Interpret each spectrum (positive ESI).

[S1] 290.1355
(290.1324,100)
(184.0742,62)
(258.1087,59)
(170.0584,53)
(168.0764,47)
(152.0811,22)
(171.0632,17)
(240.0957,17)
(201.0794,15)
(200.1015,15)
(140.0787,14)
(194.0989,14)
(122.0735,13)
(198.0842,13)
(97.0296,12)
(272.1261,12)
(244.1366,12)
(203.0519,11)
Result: Mass differences fit H2O to 272.1261, CH4O to 258.1087. By mass alone: 97.0296 C5H5O2+. Formula: undetermined. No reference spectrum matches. Eluted at 0.4 min.

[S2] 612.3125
(487.2982,100) "C27H44NaO6+"
(488.3019,30)
(148.0049,15)
(251.1876,9)
(187.1168,8)
(126.0719,7)
(265.1615,7)
(397.2403,6)
(535.2088,6)
(225.1139,6)
(132.0580,6)
(216.1219,6)
(419.2700,6)
(382.9431,6)
(110.0737,5)
(426.1994,5)
(451.1908,5) "C21H32NaO9+"
(270.0786,5)
Result: Best ion formula, uncertain: C29H51NNaO9S+. A better scan would help confirm this. (p = 0.66). Eluted at 3.6 min.

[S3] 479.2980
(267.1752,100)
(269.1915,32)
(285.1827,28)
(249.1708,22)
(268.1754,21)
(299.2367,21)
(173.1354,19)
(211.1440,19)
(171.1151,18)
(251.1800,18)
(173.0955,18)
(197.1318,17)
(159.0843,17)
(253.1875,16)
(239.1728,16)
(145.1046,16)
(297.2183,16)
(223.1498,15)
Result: Best ion formula, uncertain: C27H43O7+. Much of the strong signal is not assigned to this ion. Eluted at 4.0 min.

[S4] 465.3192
(271.2046,100) "C19H27O+"
(253.1958,99) "C19H25+"
(159.1183,30)
(145.1010,29) "C11H13+"
(185.1312,28) "C14H17+"
(272.2107,28)
(147.1174,21) "C11H15+"
(107.0877,17)
(173.1329,16) "C13H17+"
(135.1161,15) "C10H15+"
(251.1688,14)
(105.0725,14)
(225.1650,14) "C17H21+"
(252.1831,13)
(283.2447,12)
(171.1230,12)
(189.1601,12)
(215.1817,11)
Result: Best ion formula, uncertain: C27H45O6+. (p = 0.76). Eluted at 4.5 min.
Possible structures for C27H44O6 [M+H]+ (probability): CC1COC2(OC3CC4C5CC(O)C6CC(O)CCC6(C)C5CCC4(C)C3C2C)C(O)C1O 15% | other 85%

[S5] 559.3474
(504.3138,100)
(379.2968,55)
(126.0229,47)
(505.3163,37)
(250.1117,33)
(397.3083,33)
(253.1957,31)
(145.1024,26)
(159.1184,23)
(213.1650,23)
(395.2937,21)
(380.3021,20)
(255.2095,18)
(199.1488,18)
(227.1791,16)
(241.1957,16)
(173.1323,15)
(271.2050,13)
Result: [M+H]+ of C29H51NO7S; a weak lead is CC(CCCC(C)C1CCC2C3C(O)CC4CC(O)CCC4(C)C3CC(O)C12C)C(=O)NCCS(=O)(=O)O or something close to it. What was isolated is the M+1 isotope of that ion. (p = 0.50). Eluted at 4.6 min.

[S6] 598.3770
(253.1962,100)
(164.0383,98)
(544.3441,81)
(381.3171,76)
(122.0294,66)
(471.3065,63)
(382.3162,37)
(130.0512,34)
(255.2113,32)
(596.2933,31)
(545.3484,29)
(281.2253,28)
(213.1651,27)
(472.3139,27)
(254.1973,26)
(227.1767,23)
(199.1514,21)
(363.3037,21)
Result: Mass differences fit 3 H2O to 544.3441. Formula: undetermined. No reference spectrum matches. Eluted at 5.2 min.

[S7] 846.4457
(437.1918,100)
(119.0860,21) "C9H11+"
(415.2111,16) "C24H31O6+"
(135.0815,10) "C9H11O+"
(281.1373,6) "C15H21O5+"
(438.1947,5)
(120.0930,4)
(437.0865,3)
(586.3102,3)
(416.2129,2)
(282.1423,2)
(506.3040,1)
(586.1529,1)
Result: Best ion formula, uncertain: C48H64NO12+. Another ion of the same compound would help confirm this. (p = 0.75). Eluted at 5.4 min.

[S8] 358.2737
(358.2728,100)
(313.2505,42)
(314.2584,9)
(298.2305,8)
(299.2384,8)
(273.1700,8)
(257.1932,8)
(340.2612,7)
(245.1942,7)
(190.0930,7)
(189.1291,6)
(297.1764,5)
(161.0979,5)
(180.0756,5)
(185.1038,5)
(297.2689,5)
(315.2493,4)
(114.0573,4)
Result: Mass differences fit H2O to 340.2612, CH3NO to 313.2505. Ranked ion formulas (unconfirmed): C23H36NO2+ 0.88. Top candidate: [M+H]+ of C23H35NO2. Assuming C23H36NO2+: peaks explained: 340.2612 C23H34NO+, 313.2505 C22H33O+, 299.2384 C21H31O+. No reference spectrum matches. Eluted at 6.7 min.

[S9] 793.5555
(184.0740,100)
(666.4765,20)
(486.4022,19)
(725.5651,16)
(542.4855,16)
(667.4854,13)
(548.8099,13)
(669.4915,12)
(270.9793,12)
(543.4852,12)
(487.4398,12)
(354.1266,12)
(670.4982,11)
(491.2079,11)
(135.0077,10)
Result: Best ion formula, uncertain: C45H79NO8P+. Eluted at 7.4 min.

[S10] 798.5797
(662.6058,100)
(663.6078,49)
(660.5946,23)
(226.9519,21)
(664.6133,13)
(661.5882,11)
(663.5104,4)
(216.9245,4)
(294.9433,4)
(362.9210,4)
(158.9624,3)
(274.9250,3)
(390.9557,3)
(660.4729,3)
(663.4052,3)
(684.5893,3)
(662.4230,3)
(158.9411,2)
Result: Best ion formula, uncertain: C45H83NO8P+. Eluted at 11.0 min.

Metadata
Source given for the study: animalia
MS platform: maXis
Preparation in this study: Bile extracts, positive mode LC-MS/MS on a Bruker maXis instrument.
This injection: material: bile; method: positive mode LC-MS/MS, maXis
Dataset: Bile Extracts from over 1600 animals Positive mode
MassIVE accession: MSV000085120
